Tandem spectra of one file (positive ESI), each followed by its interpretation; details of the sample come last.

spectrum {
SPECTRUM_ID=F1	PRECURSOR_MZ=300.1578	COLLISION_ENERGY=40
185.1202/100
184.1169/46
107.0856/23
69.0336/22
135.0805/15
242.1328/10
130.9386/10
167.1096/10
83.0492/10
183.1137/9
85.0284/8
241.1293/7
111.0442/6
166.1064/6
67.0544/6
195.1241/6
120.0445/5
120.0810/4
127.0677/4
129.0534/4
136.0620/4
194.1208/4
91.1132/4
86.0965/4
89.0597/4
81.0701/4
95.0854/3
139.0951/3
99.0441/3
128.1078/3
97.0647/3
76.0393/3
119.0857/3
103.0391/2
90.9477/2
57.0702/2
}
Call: Small ions: 135.0805 C9H11O+, 111.0442 C6H7O2+, 107.0856 C8H11+, 85.0284 C4H5O2+, 83.0492 C5H7O+, 69.0336 C4H5O+, 67.0544 C5H7+. Retention 6.5 min.

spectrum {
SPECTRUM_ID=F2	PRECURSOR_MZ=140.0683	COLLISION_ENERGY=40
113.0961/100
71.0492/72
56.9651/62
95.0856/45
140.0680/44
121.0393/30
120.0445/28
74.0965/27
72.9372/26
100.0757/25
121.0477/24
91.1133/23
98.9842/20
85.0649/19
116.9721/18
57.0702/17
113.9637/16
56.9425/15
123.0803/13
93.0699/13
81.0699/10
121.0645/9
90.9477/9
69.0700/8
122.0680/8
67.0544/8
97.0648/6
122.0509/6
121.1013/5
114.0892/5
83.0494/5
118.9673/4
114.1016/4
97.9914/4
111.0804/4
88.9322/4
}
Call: Composition C5H11NNaO2+; not identified further. This ion alone may not settle the call. Much of the strong signal is not assigned to this ion. The spectrum may be mixed. Retention 6.5 min.

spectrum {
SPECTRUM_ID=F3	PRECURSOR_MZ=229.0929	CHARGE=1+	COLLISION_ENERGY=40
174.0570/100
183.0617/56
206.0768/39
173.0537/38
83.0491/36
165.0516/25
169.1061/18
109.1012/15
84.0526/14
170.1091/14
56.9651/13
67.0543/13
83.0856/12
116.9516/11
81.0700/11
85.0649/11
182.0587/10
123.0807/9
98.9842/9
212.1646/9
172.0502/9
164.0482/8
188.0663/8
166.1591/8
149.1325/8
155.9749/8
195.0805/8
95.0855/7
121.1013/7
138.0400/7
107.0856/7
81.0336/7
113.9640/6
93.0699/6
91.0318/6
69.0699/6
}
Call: Small ions: 109.1012 C8H13+, 107.0856 C8H11+, 95.0855 C7H11+, 93.0699 C7H9+, 85.0649 C5H9O+, 83.0856 C6H11+, 83.0491 C5H7O+, 81.0700 C6H9+, 81.0336 C5H5O+, 69.0699 C5H9+, 67.0543 C5H7+. The spectrum may be mixed. Retention 6.5 min.

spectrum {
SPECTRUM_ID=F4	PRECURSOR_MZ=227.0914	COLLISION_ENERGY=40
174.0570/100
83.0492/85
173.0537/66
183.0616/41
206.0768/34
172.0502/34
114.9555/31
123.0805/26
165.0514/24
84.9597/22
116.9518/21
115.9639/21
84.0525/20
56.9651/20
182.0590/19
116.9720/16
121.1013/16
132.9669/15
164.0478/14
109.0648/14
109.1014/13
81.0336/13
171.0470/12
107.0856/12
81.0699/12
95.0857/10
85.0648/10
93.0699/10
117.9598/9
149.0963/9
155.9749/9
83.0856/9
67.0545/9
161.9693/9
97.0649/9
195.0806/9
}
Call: Mass differences fit C6H10O4 to 81.0336. Small ions: 172.0502 C9H6N3O+, 149.0963 C10H13O+, 123.0805 C8H11O+, 121.1013 C9H13+, 109.1014 C8H13+, 109.0648 C7H9O+, 107.0856 C8H11+, 97.0649 C6H9O+, 95.0857 C7H11+, 93.0699 C7H9+, 85.0648 C5H9O+, 83.0856 C6H11+, 83.0492 C5H7O+, 81.0699 C6H9+, 81.0336 C5H5O+, 67.0545 C5H7+. Retention 6.6 min.

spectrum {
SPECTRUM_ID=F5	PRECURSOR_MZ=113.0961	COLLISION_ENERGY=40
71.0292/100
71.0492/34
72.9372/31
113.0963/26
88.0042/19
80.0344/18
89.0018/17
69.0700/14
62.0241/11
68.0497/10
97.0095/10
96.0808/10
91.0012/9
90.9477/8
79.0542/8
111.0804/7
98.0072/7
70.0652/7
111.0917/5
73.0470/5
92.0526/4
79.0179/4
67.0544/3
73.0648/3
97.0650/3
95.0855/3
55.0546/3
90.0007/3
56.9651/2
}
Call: C7H13O+; most likely C7H12O as [M+H]+. No structure assigned. Much of the strong signal is not assigned to this ion. Retention 6.6 min.

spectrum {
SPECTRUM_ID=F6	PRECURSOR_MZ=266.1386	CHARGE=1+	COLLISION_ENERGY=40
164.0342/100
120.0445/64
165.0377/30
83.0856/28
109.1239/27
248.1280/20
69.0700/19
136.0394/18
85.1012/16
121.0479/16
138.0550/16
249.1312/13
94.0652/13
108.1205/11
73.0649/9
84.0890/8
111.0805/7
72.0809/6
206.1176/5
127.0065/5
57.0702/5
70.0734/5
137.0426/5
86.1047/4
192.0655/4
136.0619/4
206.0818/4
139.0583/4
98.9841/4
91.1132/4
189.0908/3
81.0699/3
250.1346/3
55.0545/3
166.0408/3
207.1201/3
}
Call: Mass differences fit H2O to 248.1280. Small ions: 138.0550 C7H8NO2+, 111.0805 C7H11O+, 94.0652 C6H8N+, 85.1012 C6H13+, 83.0856 C6H11+, 73.0649 C4H9O+, 72.0809 C4H10N+, 69.0700 C5H9+. Retention 6.6 min.

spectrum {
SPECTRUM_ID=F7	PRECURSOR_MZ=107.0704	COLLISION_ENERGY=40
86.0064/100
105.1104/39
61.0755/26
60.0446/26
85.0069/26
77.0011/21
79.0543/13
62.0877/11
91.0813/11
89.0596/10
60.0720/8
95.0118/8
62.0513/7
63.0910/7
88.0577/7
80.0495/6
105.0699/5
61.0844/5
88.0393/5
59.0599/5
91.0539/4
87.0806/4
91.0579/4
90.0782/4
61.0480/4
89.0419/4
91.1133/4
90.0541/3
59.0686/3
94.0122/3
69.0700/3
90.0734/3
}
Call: Ion formula probably C4H11O3+. The call may need more than this one scan. Much of the strong signal is not assigned to this ion. Retention 6.6 min.

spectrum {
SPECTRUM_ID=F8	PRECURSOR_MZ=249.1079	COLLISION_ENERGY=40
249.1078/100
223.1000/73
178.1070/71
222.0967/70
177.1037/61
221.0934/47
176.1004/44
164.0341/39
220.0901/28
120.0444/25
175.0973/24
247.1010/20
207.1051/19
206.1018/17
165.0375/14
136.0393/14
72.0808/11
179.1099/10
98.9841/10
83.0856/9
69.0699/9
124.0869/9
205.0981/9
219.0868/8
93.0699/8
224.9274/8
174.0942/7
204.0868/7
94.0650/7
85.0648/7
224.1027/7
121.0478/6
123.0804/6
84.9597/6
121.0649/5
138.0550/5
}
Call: Mass differences fit HCN to 222.0967, HNCO to 206.1018. Small ions: 124.0869 C6H10N3+, 123.0804 C8H11O+, 121.0649 C8H9O+, 93.0699 C7H9+, 85.0648 C5H9O+, 83.0856 C6H11+, 72.0808 C4H10N+, 69.0699 C5H9+. Retention 6.6 min.

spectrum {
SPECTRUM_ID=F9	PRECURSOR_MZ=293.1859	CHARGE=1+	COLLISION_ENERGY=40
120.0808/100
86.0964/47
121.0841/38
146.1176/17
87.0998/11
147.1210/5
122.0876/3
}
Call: Small ions: 146.1176 C7H16NO2+, 120.0808 C8H10N+, 86.0964 C5H12N+. Retention 6.6 min.

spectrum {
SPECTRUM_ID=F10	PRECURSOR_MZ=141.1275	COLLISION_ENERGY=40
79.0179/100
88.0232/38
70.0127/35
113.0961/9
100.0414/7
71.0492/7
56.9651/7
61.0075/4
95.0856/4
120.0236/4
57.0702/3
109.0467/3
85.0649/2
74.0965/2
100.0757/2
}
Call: C9H17O+; most likely C9H16O as [M+H]+. No structure assigned. Much of the strong signal is not assigned to this ion. The spectrum may be mixed. Retention 6.6 min.

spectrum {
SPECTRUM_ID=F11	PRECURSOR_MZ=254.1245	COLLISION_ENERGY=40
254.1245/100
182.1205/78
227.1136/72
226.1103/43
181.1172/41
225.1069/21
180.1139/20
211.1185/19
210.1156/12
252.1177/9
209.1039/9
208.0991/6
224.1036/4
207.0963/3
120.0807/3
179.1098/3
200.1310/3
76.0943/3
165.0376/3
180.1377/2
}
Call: Mass differences fit HCN to 227.1136, HNCO to 211.1185, CH3NO to 209.1039. Retention 6.6 min.

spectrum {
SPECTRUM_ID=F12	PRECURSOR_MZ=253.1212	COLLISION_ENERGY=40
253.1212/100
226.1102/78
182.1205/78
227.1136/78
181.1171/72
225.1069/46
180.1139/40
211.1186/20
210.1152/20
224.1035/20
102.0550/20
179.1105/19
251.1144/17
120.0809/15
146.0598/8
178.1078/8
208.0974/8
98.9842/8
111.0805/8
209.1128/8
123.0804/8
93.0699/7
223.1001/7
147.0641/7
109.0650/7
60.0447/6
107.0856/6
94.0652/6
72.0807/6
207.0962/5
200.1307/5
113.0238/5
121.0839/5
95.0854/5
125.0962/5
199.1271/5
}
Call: Mass differences fit HCN to 226.1102. Small ions: 125.0962 C8H13O+, 123.0804 C8H11O+, 120.0809 C8H10N+, 111.0805 C7H11O+, 109.0650 C7H9O+, 107.0856 C8H11+, 102.0550 C4H8NO2+, 95.0854 C7H11+, 94.0652 C6H8N+, 93.0699 C7H9+, 72.0807 C4H10N+, 60.0447 C2H6NO+. The spectrum may be mixed. Retention 6.6 min.

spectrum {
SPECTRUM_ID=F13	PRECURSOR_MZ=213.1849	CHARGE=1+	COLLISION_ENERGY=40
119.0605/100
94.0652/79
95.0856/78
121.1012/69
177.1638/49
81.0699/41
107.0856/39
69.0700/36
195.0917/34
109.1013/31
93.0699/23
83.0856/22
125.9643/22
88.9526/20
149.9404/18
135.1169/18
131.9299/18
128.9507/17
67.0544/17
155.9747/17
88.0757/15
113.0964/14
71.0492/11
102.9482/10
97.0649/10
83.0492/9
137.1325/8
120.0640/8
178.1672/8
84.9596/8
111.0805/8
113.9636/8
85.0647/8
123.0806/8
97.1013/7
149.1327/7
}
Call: Ion formula probably C13H25O2+. Retention 6.6 min.

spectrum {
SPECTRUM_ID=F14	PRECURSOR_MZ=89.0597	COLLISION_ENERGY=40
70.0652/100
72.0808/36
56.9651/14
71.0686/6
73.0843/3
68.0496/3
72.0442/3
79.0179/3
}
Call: No confident match or formula. The spectrum may be mixed. Retention 6.6 min.

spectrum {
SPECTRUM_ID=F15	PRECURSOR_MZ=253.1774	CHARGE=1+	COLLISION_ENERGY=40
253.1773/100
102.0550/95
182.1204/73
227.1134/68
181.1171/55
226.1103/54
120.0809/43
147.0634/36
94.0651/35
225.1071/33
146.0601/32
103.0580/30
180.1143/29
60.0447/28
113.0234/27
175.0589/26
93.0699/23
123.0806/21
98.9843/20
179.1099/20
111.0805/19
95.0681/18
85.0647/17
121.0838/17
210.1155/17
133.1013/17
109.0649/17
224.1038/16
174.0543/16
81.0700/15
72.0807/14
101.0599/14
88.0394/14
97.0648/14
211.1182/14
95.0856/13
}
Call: Small ions: 101.0599 C5H9O2+, 85.0647 C5H9O+, 72.0807 C4H10N+, 60.0447 C2H6NO+. Retention 6.6 min.

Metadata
Organism or sample type: Caenorhabditis elegans
Treatment: heat shock
Extract: Unfractionated
Method: positive mode
Project: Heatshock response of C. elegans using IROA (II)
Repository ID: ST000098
